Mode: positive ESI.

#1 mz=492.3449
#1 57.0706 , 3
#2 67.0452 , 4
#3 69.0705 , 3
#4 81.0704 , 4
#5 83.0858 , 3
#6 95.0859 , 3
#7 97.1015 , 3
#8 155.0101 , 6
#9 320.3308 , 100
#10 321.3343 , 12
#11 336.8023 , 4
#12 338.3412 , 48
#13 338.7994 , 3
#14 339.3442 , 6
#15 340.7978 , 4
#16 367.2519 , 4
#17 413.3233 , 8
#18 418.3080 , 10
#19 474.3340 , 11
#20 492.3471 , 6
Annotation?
The ion is C25H51NO6P+. It comes off at 40.1 min.

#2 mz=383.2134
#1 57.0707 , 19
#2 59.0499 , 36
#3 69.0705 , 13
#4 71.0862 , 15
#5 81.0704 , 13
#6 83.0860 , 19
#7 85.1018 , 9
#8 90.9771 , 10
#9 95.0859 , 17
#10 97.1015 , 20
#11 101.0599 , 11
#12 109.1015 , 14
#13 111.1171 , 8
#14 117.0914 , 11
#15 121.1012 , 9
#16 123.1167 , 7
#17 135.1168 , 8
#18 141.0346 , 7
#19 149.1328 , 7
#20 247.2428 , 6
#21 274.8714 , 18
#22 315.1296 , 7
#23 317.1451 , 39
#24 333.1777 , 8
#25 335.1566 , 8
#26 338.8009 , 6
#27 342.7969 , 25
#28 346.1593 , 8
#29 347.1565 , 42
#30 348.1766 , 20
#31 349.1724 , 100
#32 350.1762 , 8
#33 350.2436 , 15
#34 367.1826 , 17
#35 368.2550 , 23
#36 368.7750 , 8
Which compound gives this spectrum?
Precursor loses H2O + NH3 to 348.1766. Small ions: 149.1328 C11H17+, 135.1168 C10H15+, 123.1167 C9H15+, 121.1012 C9H13+, 117.0914 C6H13O2+, 111.1171 C8H15+, 109.1015 C8H13+, 101.0599 C5H9O2+, 97.1015 C7H13+, 95.0859 C7H11+, 85.1018 C6H13+, 83.0860 C6H11+, 81.0704 C6H9+, 71.0862 C5H11+, 69.0705 C5H9+. It comes off at 40.1 min.

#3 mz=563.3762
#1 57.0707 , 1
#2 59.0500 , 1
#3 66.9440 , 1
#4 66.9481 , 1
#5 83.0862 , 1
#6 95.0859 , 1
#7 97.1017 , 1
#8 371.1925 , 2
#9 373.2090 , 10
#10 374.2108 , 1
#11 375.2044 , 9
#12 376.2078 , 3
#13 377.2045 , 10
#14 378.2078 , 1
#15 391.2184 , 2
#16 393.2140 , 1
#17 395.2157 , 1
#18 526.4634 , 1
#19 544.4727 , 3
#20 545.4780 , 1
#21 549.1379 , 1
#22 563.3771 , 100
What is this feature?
The ion is C27H56NaO10+. Another ion of the same compound would help confirm this. It comes off at 40.1 min.

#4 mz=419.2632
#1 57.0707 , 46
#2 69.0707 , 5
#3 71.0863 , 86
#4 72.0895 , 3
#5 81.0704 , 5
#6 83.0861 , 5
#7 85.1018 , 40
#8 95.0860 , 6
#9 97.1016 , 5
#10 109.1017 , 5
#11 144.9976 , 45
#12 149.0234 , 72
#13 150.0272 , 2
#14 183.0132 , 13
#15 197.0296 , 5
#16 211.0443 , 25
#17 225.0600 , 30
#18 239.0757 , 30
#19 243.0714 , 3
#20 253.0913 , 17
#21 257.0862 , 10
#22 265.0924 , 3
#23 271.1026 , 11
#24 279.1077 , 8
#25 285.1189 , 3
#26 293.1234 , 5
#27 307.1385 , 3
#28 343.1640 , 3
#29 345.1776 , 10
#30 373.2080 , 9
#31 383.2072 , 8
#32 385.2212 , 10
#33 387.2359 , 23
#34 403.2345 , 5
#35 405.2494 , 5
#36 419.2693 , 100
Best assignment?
Small ions: 149.0234 C8H5O3+, 109.1017 C8H13+, 97.1016 C7H13+, 95.0860 C7H11+, 85.1018 C6H13+, 83.0861 C6H11+, 81.0704 C6H9+, 71.0863 C5H11+. It comes off at 40.1 min.

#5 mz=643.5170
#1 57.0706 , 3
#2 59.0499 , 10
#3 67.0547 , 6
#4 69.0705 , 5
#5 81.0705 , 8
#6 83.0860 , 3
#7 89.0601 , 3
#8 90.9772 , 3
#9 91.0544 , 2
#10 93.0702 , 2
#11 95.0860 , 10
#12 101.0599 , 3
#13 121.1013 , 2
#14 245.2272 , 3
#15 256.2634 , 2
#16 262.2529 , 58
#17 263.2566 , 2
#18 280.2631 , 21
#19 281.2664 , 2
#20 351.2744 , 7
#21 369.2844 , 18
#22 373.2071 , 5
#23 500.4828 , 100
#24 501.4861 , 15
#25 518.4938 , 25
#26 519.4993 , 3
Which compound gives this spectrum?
Tentatively CCCCCCCCCC=CCCC=CC(O)C(COP(=O)(O)CCN)NC(=O)CCCCCCCCCCCCCCC or a related isomer (C36H71N2O5P, [M+H]+). Likely class: Sphingolipids. Estimated probability 0.52. It comes off at 40.1 min.
Annotated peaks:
m/z 518.4938 C34H64NO2+
m/z 500.4828 C34H62NO+
m/z 262.2529 C18H32N+
m/z 95.0860 C7H11+
m/z 81.0705 C6H9+
m/z 69.0705 C5H9+
m/z 67.0547 C5H7+
m/z 59.0499 C3H7O+
Possible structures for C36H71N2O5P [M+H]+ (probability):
CCCCCCCCCC=CCCC=CC(O)C(COP(=O)(O)CCN)NC(=O)CCCCCCCCCCCCCCC 0.37
something else 0.63

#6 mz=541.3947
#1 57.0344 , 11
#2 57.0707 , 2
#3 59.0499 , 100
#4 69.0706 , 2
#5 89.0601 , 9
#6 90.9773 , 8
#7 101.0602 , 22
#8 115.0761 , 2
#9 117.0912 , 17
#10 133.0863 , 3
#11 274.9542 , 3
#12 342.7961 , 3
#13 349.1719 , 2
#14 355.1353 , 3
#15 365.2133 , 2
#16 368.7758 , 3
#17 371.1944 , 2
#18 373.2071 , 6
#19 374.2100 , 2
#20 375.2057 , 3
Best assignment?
[M+H]+ of C27H56O10; best candidate, uncertain: PPG (9), CC(O)COC(C)COC(C)COC(C)COC(C)COC(C)COC(C)COC(C)COC(C)CO. Likely class: Organooxygen compounds. Estimated probability 0.62. It comes off at 40.2 min.
Annotated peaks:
m/z 373.2071 C15H33O10+
m/z 117.0912 C6H13O2+
m/z 101.0602 C5H9O2+
m/z 89.0601 C4H9O2+
m/z 59.0499 C3H7O+
m/z 57.0344 C3H5O+
Possible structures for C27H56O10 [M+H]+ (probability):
PPG (9), CC(O)COC(C)COC(C)COC(C)COC(C)COC(C)COC(C)COC(C)COC(C)CO 0.62
something else 0.38

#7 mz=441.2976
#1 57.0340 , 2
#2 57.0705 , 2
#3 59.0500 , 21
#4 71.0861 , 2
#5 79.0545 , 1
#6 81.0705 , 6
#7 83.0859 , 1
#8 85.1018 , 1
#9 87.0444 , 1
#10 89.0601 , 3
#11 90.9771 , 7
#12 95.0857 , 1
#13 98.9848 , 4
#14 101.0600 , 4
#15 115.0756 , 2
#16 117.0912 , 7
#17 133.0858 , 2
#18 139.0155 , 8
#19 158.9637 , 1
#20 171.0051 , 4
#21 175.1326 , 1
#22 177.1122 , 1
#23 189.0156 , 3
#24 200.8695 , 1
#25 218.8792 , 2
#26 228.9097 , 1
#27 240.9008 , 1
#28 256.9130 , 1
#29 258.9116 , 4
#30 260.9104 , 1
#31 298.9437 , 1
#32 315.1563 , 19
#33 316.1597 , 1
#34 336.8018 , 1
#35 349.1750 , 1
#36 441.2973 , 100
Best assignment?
Tentatively Diisononyl phthalate, CC(C)CCCCCCOC(=O)c1ccccc1C(=O)OCCCCCCC(C)C or a related isomer (C26H42O4, [M+Na]+). Estimated probability 0.56. It comes off at 40.2 min.
Annotated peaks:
m/z 441.2973 precursor
m/z 189.0156 C8H6NaO4+
m/z 117.0912 C6H13O2+
m/z 115.0756 C6H11O2+
m/z 101.0600 C5H9O2+
m/z 95.0857 C7H11+
m/z 81.0705 C6H9+
m/z 71.0861 C5H11+
m/z 59.0500 C3H7O+
m/z 57.0705 C4H9+
m/z 57.0340 C3H5O+
Possible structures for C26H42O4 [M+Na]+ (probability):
Diisononyl phthalate, CC(C)CCCCCCOC(=O)c1ccccc1C(=O)OCCCCCCC(C)C 0.56
Dinonyl phthalate, CCCCCCCCCOC(=O)c1ccccc1C(=O)OCCCCCCCCC 0.08
Bis(3,5,5-trimethylhexyl) phthalate, CC(CCOC(=O)c1ccccc1C(=O)OCCC(C)CC(C)(C)C)CC(C)(C)C 0.07
something else 0.29

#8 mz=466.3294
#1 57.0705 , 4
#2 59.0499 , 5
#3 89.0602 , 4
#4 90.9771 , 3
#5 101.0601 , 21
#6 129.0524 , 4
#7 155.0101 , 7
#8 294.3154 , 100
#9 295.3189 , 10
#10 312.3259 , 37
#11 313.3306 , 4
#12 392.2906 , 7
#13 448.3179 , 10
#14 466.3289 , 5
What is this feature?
The ion is C23H49NO6P+. It comes off at 40.2 min.

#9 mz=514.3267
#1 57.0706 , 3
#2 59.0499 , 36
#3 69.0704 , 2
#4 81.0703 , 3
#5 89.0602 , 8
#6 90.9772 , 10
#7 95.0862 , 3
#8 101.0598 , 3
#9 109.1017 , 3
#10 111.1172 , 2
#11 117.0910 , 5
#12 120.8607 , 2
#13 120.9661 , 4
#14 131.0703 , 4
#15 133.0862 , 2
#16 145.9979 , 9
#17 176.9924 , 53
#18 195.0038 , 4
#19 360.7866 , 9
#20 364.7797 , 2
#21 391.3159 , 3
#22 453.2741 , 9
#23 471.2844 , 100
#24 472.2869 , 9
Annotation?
The ion is C25H50NNaO6P+. It comes off at 40.2 min.

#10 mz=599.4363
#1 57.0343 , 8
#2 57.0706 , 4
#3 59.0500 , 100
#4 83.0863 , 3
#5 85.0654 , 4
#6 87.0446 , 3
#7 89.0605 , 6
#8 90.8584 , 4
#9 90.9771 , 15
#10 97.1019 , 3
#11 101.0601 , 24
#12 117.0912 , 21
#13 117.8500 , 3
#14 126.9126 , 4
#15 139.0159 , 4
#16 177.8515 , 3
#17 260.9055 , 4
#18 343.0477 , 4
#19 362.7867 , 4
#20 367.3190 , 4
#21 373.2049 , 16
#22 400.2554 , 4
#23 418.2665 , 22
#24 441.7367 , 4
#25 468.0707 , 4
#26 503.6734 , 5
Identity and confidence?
Tentatively PPG (10), CC(O)COC(C)COC(C)COC(C)COC(C)COC(C)COC(C)COC(C)COC(C)COC(C)CO or a related isomer (C30H62O11, [M+H]+). Another ion of the same compound would help confirm this. Estimated probability 0.55. It comes off at 40.2 min.
Annotated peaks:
m/z 117.0912 C6H13O2+
m/z 101.0601 C5H9O2+
m/z 89.0605 C4H9O2+
m/z 59.0500 C3H7O+
m/z 57.0343 C3H5O+

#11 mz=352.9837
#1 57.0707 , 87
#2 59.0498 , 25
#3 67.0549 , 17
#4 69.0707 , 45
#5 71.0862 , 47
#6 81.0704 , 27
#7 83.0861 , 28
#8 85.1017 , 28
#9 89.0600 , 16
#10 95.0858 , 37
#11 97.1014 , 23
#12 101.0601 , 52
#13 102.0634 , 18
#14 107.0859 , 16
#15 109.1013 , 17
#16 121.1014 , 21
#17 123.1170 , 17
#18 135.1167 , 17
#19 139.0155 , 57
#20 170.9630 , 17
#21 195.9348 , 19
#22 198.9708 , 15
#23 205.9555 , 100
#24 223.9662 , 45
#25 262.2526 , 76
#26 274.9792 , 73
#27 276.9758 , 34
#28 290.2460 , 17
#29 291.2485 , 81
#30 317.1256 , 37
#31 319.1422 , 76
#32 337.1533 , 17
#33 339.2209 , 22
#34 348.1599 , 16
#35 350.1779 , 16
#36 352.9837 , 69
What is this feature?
Small ions: 135.1167 C10H15+, 123.1170 C9H15+, 121.1014 C9H13+, 109.1013 C8H13+, 107.0859 C8H11+, 101.0601 C5H9O2+, 97.1014 C7H13+, 95.0858 C7H11+, 89.0600 C4H9O2+, 85.1017 C6H13+, 83.0861 C6H11+, 81.0704 C6H9+, 71.0862 C5H11+, 69.0707 C5H9+, 67.0549 C5H7+, 59.0498 C3H7O+. It comes off at 40.2 min.

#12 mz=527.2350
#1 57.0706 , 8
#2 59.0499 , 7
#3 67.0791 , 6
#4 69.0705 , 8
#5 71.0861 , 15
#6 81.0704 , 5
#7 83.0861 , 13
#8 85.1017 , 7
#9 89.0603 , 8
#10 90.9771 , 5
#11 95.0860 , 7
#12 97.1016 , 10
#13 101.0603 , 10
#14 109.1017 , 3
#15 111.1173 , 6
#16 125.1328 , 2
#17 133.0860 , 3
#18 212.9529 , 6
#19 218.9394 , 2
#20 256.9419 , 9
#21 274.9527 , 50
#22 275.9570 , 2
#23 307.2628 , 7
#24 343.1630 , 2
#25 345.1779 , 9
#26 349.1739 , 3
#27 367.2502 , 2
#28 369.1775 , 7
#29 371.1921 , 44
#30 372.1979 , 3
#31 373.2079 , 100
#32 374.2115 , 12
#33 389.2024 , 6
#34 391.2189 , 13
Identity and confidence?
Small ions: 111.1173 C8H15+, 101.0603 C5H9O2+, 97.1016 C7H13+, 95.0860 C7H11+, 89.0603 C4H9O2+, 85.1017 C6H13+, 83.0861 C6H11+, 71.0861 C5H11+, 69.0705 C5H9+, 59.0499 C3H7O+, 57.0706 C4H9+. It comes off at 40.2 min.

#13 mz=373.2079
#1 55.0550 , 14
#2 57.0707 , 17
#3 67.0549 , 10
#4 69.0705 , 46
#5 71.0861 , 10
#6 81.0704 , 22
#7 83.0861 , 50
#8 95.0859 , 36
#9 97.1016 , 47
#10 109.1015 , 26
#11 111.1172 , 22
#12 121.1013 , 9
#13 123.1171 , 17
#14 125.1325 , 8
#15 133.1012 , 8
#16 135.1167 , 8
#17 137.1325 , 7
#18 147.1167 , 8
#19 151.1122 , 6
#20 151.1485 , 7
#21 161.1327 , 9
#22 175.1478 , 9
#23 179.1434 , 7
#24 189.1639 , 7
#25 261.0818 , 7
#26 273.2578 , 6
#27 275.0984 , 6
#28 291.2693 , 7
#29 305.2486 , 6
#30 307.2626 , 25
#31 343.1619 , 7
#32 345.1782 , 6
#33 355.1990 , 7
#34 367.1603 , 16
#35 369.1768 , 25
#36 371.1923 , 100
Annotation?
Ranked ion formulas (unconfirmed): C25H26FN2+ 0.74; C15H33O10+ 0.26. If right, neutral C25H25FN2, [M+H]+. If C25H26FN2+: fragments: 345.1782 C23H22FN2+, 343.1619 C23H20FN2+, 275.0984 C18H12FN2+, 189.1639 C14H21+, 175.1478 C13H19+, 161.1327 C12H17+, 151.1485 C11H19+, 147.1167 C11H15+, 137.1325 C10H17+, 135.1167 C10H15+, 133.1012 C10H13+, 125.1325 C9H17+, 123.1171 C9H15+, 121.1013 C9H13+, 111.1172 C8H15+, 109.1015 C8H13+, 97.1016 C7H13+, 95.0859 C7H11+, 83.0861 C6H11+, 81.0704 C6H9+, 71.0861 C5H11+, 69.0705 C5H9+, 67.0549 C5H7+, 57.0707 C4H9+, 55.0550 C4H7+. It comes off at 40.2 min.

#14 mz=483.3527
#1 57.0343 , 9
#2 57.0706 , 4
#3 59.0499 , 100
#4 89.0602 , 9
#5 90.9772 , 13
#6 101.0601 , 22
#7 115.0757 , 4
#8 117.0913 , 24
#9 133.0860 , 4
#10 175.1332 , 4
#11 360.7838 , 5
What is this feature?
Likely PPG (8), CC(O)COC(C)COC(C)COC(C)COC(C)COC(C)COC(C)COC(C)CO or a close isomer (C24H50O9, [M+H]+). Likely class: Organooxygen compounds. Estimated probability 0.84. It comes off at 40.2 min.
Annotated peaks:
m/z 175.1332 C9H19O3+
m/z 133.0860 C6H13O3+
m/z 117.0913 C6H13O2+
m/z 115.0757 C6H11O2+
m/z 101.0601 C5H9O2+
m/z 89.0602 C4H9O2+
m/z 59.0499 C3H7O+
m/z 57.0706 C4H9+
m/z 57.0343 C3H5O+
Possible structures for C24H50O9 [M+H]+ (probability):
PPG (8), CC(O)COC(C)COC(C)COC(C)COC(C)COC(C)COC(C)COC(C)CO 0.12
CC(O)COC(C)COC(C)COC(C)COCC(C)OCC(C)OCC(C)OCC(C)O 0.08
something else 0.80

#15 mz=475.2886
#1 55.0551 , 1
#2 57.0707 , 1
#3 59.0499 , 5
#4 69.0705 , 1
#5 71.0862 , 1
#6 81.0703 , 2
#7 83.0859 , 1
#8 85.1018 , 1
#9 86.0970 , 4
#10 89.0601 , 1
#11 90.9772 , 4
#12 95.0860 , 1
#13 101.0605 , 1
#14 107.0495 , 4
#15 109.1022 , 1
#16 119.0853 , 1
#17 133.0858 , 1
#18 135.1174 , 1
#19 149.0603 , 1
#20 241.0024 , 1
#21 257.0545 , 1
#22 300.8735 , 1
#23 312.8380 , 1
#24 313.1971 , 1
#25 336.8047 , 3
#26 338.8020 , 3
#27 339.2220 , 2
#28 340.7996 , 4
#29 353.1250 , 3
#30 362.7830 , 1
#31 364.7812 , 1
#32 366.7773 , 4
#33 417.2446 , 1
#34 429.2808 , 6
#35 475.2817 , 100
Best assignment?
Small ions: 135.1174 C10H15+, 107.0495 C7H7O+, 101.0605 C5H9O2+, 95.0860 C7H11+, 89.0601 C4H9O2+, 86.0970 C5H12N+, 85.1018 C6H13+, 83.0859 C6H11+, 81.0703 C6H9+, 71.0862 C5H11+, 69.0705 C5H9+. It comes off at 40.2 min.

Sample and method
Species: Vulcanidas insolatus
Acquired on: Q Exactive
Preparation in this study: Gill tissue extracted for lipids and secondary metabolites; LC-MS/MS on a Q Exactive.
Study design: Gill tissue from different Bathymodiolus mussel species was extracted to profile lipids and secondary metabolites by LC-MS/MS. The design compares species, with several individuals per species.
Sample metadata: material: gill tissue
Study: Bathymodiolus comp
Keywords: metabolomics
